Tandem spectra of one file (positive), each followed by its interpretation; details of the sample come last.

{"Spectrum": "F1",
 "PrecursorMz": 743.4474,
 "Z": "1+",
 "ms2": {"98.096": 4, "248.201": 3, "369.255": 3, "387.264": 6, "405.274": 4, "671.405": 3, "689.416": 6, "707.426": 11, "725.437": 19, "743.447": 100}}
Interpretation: Mass differences fit H2O to 725.437, 2 H2O to 707.426, 3 H2O to 689.416. Candidate ion formulas, none certain: C41H63N2O10+ 0.71. The first would be C41H62N2O10 as [M+H]+. Under C41H63N2O10+: main product ions: 725.437 C41H61N2O9+, 707.426 C41H59N2O8+, 689.416 C41H57N2O7+, 671.405 C41H55N2O6+, 405.274 C23H37N2O4+, 387.264 C23H35N2O3+, 248.201 C16H26NO+, 98.096 C6H12N+. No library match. Retention 8.2 min.

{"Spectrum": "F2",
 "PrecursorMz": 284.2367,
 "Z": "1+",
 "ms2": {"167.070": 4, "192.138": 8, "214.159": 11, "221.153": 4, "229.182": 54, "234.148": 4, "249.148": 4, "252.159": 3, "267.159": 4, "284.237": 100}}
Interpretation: Candidate ion formulas, none certain: C20H30N+ 0.30. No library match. Retention 8.2 min.

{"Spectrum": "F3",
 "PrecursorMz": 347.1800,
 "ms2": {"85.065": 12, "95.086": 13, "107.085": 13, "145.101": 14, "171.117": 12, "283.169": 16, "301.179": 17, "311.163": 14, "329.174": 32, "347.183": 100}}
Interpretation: Fragments with one fitting formula: 171.117 C13H15+, 145.101 C11H13+, 107.085 C8H11+, 95.086 C7H11+, 85.065 C5H9O+. No confident formula. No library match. Retention 8.2 min.
